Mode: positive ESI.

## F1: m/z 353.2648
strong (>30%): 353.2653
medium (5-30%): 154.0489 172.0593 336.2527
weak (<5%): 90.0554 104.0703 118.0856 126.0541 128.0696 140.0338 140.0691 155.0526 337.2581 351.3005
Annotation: Ion formula C19H38NaO4+; adduct and structure open. This ion alone may not settle the call. Observed at 14.0 min.

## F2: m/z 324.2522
strong (>30%): 324.2519 [C19H34NO3+ (precursor)]
medium (5-30%): 126.0541 [C6H8NO2+] 128.0696 [C6H10NO2+] 140.0696 [C7H10NO2+] 154.0494 [C7H8NO3+] 166.0854 [C9H12NO2+] 322.2369
weak (<5%): 81.0696 [C6H9+] 95.0853 [C7H11+] 109.1007 [C8H13+] 110.0593 [C6H8NO+] 152.0692 154.0848 172.0592
Annotation: Ion C19H34NO3+, likely [M+H]+ of C19H33NO3; structure open. Observed at 14.0 min.
Possible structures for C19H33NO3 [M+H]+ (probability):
Melophlin O, CCC(C)CCCCCCCCC(O)=C1C(=O)C(C)N(C)C1=O (0.15)
Melophlin N, CC(C)CCCCCCCCCC(O)=C1C(=O)C(C)N(C)C1=O (0.12)
Melophlin C, CCCCCCCC(C)CCCC(O)=C1C(=O)C(C)N(C)C1=O (0.09)
melophlin B, CCCCCCCCC(C)CCC(O)=C1C(=O)C(C)N(C)C1=O (0.06)
other (0.58)

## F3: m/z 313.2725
strong (>30%): 313.2731 [C19H37O3+ (precursor)]
medium (5-30%): 311.2407
weak (<5%): 71.0852 [C5H11+] 81.0695 [C6H9+] 85.1014 [C6H13+] 95.0853 [C7H11+] 109.1008 [C8H13+] 239.2361 [C16H31O+ (C3H6O2 lost)] 257.2472 [C16H33O2+ (C3H4O lost)]
Annotation: Ion formula C19H37O3+; adduct and structure open. Observed at 14.1 min.

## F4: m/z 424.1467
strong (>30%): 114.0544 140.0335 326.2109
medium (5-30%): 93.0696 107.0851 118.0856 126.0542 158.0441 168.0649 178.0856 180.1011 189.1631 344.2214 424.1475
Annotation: Fragments with one fitting formula: 140.0335 C6H6NO3+, 118.0856 C5H12NO2+, 114.0544 C5H8NO2+, 107.0851 C8H11+, 93.0696 C7H9+. Formula: undetermined. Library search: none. Observed at 14.1 min.

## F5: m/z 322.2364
strong (>30%): 154.0497 [C7H8NO3+] 322.2379 [C19H32NO3+ (precursor)]
medium (5-30%): 126.0547 [C6H8NO2+] 128.0703 [C6H10NO2+] 140.0706 [C7H10NO2+] 155.0528 172.0604 304.2275 [C19H30NO2+ (H2O lost)]
weak (<5%): 97.0286 [C5H5O2+] 113.0232 [C5H5O3+] 166.0861 [C9H12NO2+] 182.0807 [C9H12NO3+]
Annotation: Ion C19H32NO3+, likely [M+H]+ of C19H31NO3; structure open. Observed at 14.1 min.

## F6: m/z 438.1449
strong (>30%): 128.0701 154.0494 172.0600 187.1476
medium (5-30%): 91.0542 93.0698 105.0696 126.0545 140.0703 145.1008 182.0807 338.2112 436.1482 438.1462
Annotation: Fragments with one fitting formula: 154.0494 C7H8NO3+, 145.1008 C11H13+, 140.0703 C7H10NO2+, 105.0696 C8H9+, 93.0698 C7H9+, 91.0542 C7H7+. Possible markers: 91.0542 (benzyl or tropylium). Formula: undetermined. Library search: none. Observed at 14.1 min.

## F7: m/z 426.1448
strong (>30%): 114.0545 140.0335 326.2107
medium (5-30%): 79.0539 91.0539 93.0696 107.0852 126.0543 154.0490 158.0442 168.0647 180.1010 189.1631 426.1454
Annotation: Fragments with one fitting formula: 140.0335 C6H6NO3+, 114.0545 C5H8NO2+, 107.0852 C8H11+, 93.0696 C7H9+, 91.0539 C7H7+, 79.0539 C6H7+. Possible markers: 91.0539 (benzyl or tropylium). Formula: undetermined. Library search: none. Observed at 14.2 min.

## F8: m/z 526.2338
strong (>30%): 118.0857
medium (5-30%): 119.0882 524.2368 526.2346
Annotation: Fragments with one fitting formula: 118.0857 C5H12NO2+. Candidate ion formulas, none certain: C28H33FN3O6+ (score 0.09, explains 79%). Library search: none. Observed at 14.2 min.

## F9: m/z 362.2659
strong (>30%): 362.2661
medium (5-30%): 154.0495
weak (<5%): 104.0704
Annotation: Ion formula C20H37NNaO3+; adduct and structure open. This ion alone may not settle the call. Observed at 14.2 min.

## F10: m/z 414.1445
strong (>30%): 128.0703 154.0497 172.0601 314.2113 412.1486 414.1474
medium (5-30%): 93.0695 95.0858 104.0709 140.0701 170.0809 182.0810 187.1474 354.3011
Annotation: Fragments with one fitting formula: 170.0809 C8H12NO3+, 154.0497 C7H8NO3+, 128.0703 C6H10NO2+, 104.0709 C4H10NO2+, 95.0858 C7H11+, 93.0695 C7H9+. Formula: undetermined. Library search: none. Observed at 14.3 min.

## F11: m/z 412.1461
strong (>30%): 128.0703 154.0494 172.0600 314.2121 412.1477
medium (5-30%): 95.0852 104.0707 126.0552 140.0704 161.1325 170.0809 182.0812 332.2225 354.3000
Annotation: Fragments with one fitting formula: 170.0809 C8H12NO3+, 161.1325 C12H17+, 154.0494 C7H8NO3+, 140.0704 C7H10NO2+, 128.0703 C6H10NO2+, 126.0552 C6H8NO2+, 104.0707 C4H10NO2+, 95.0852 C7H11+. Formula: undetermined. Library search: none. Observed at 14.3 min.

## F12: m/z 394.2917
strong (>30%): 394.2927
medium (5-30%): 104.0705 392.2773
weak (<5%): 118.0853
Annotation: Ion formula C21H41NNaO4+; adduct and structure open. This ion alone may not settle the call. Observed at 14.3 min.

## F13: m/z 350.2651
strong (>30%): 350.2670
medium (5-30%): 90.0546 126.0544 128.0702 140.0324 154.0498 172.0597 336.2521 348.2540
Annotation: Ion formula C19H37NNaO3+; adduct and structure open. This ion alone may not settle the call. Observed at 14.3 min.

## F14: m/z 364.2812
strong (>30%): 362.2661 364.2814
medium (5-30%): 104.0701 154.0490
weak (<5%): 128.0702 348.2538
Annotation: Ion formula C20H39NNaO3+; adduct and structure open. This ion alone may not settle the call. Observed at 14.3 min.

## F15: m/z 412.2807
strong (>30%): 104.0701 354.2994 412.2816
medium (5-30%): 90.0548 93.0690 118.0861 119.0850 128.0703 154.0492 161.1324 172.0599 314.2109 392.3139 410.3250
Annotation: Fragments with one fitting formula: 161.1324 C12H17+, 128.0703 C6H10NO2+, 119.0850 C9H11+, 118.0861 C5H12NO2+, 104.0701 C4H10NO2+, 93.0690 C7H9+, 90.0548 C3H8NO2+. Formula: undetermined. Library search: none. Observed at 14.4 min.

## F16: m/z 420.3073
strong (>30%): 420.3078 [C23H43NNaO4+ (precursor)]
medium (5-30%): 104.0702 [C4H10NO2+] 316.2634 [C21H34NO+]
weak (<5%): 114.0546 [C5H8NO2+] 118.0857 [C5H12NO2+]
Annotation: Ion C23H43NNaO4+, likely [M+Na]+ of C23H43NO4; structure open. This ion alone may not settle the call. Observed at 14.5 min.

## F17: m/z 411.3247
strong (>30%): 104.0704 173.0953 [C12H13O+] 191.1061 [C12H15O2+] 411.3254 [C28H43O2+ (precursor)]
medium (5-30%): 95.0855 [C7H11+] 145.1006 [C11H13+] 154.0490 174.0990 175.1107 [C12H15O+] 192.1090 354.3001 393.3151 [C28H41O+ (H2O lost)] 394.3275 409.3122
Annotation: Ion C28H43O2+, likely [M+H]+ of C28H42O2; structure open. Observed at 14.5 min.
Possible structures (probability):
C=C(CCC(C)C1CCC2C3=C(CCC21C)C1(C)CCC(O)CC1=CC3=O)C(C)C as [M+H]+ (in silico) (0.09)
Ergosterol peroxide, CC(C)C(C)C=CC(C)C1CCC2C1(C)CCC1C23C=CC2(CC(O)CCC12C)OO3 as [M+H-H2O]+ (0.04)
other (0.87)

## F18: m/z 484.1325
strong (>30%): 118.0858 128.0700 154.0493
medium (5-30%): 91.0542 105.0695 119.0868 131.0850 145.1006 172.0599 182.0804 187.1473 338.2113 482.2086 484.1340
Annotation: Fragments with one fitting formula: 145.1006 C11H13+, 131.0850 C10H11+, 118.0858 C5H12NO2+, 105.0695 C8H9+, 91.0542 C7H7+. Candidate ion formulas, none certain: C21H21F3N3O7+ (score 0.18, explains 90%); C23H22N3O9+ (score 0.17, explains 86%). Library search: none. Observed at 14.6 min.

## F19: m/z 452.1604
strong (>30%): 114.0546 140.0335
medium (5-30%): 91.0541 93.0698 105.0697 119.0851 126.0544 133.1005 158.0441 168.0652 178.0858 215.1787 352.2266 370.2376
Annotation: Fragments with one fitting formula: 168.0652 C8H10NO3+, 140.0335 C6H6NO3+, 133.1005 C10H13+, 119.0851 C9H11+, 114.0546 C5H8NO2+, 105.0697 C8H9+, 93.0698 C7H9+, 91.0541 C7H7+. Possible markers: 91.0541 (benzyl or tropylium). Candidate ion formulas, none certain: C25H27NO5P+ (score 0.38, explains 91%). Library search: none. Observed at 14.6 min.

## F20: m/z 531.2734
strong (>30%): 118.0858 119.0854 [C9H11+]
medium (5-30%): 120.0888 133.0643 [C9H9O+] 263.1283 [C15H19O4+] 528.2517 529.2545 531.2749 [C33H39O6+ (precursor)]
weak (<5%): 104.0697 510.2423
Annotation: Ion formula probably C33H39O6+. This ion alone may not settle the call. Observed at 14.8 min.

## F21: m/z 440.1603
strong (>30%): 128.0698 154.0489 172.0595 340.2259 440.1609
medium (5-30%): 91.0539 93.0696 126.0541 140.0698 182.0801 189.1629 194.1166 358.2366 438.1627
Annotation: Fragments with one fitting formula: 93.0696 C7H9+, 91.0539 C7H7+. Formula: undetermined. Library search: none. Observed at 14.8 min.

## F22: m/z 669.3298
strong (>30%): 181.0251 [C5H10O5P+] 313.1188 [C15H22O5P+] 369.1816 [C19H30O5P+] 669.3304 [C34H55O9P2+ (precursor)]
medium (5-30%): 83.0489 [C5H7O+] 189.0301 [C7H10O4P+] 227.0460 [C10H12O4P+] 245.0928 [C11H18O4P+] 283.1088 [C14H20O4P+] 370.1853 557.2067 [C26H39O9P2+] 613.2684 [C30H47O9P2+ (C4H8 lost)]
weak (<5%): 241.0618 [C11H14O4P+] 314.1219
Annotation: Ion formula probably C34H55O9P2+. This ion alone may not settle the call. Observed at 14.8 min.

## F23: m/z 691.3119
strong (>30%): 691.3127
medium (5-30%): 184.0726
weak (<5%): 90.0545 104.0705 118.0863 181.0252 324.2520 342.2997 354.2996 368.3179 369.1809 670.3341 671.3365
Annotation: Fragments with one fitting formula: 118.0863 C5H12NO2+, 104.0705 C4H10NO2+, 90.0545 C3H8NO2+. Formula: undetermined. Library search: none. Observed at 14.8 min.

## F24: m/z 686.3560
strong (>30%): 369.1817 [C19H30O5P+] 669.3304 [C34H55O9P2+ (NH3 lost)] 670.3340
medium (5-30%): 83.0488 [C5H7O+] 118.0861 181.0252 [C5H10O5P+] 245.0928 [C11H18O4P+] 283.1086 [C14H20O4P+] 313.1193 [C15H22O5P+] 342.3001 [C20H40NO3+] 370.1849 557.2056 [C26H39O9P2+] 613.2682 [C30H47O9P2+ (C4H11N lost)] 671.3373
Annotation: Ion C34H58NO9P2+, likely [M+NH4]+ of C34H54O9P2; structure open. Observed at 14.8 min.

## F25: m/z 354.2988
strong (>30%): 90.0548 [C3H8NO2+] 104.0704 [C4H10NO2+] 118.0858 [C5H12NO2+]
medium (5-30%): 322.2741 [C20H36NO2+ (CH4O lost)] 336.2526 354.2995 [C21H40NO3+ (precursor)]
weak (<5%): 95.0853 [C7H11+] 119.0889 154.0493
Annotation: Tentatively the lipid FA 18:1 amide of alanine (C21H39NO3, [M+H]+). Observed at 14.9 min.

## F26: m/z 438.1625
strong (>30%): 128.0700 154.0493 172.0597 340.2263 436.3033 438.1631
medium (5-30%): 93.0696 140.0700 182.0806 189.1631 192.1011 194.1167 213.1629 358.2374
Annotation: Fragments with one fitting formula: 93.0696 C7H9+. Formula: undetermined. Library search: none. Observed at 14.9 min.

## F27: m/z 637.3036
strong (>30%): 337.0237 393.0865 [C15H23O8P2+] 581.2433 [C29H43O8P2+ (C4H8 lost)] 637.3058 [C33H51O8P2+ (precursor)]
medium (5-30%): 147.1165 [C11H15+] 239.0466 [C11H12O4P+] 338.0273 394.0903 469.1183 [C21H27O8P2+] 525.1807 [C25H35O8P2+] 526.1846 582.2470
weak (<5%): 83.0493 [C5H7O+] 295.1097
Annotation: Ion formula probably C33H51O8P2+. Observed at 15.0 min.
Possible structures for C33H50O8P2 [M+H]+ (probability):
CC(C)(C)c1ccc(OP2(=O)OCC3(CO2)COP(=O)(Oc2ccc(C(C)(C)C)cc2C(C)(C)C)OC3)c(C(C)(C)C)c1 (0.47)
other (0.53)

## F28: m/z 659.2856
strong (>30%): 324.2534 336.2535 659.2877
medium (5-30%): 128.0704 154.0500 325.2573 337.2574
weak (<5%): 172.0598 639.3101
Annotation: Ion C33H50NaO8P2+, likely [M+Na]+ of C33H50O8P2; structure open. This ion alone may not settle the call. Observed at 15.0 min.

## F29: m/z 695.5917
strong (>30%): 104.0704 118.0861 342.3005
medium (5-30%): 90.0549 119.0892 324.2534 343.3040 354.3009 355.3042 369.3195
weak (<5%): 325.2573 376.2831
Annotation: Fragments with one fitting formula: 118.0861 C5H12NO2+, 104.0704 C4H10NO2+, 90.0549 C3H8NO2+. Formula: undetermined. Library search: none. Observed at 15.1 min.

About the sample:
Species: Melophlus (sponge)
Material: frozen sponge tissue
Extract: dichloromethane-methanol (1:1)
Setting: Guam
Method: C18 reversed phase, positive ESI, Bruker ImpactII Qq-TOF
Project: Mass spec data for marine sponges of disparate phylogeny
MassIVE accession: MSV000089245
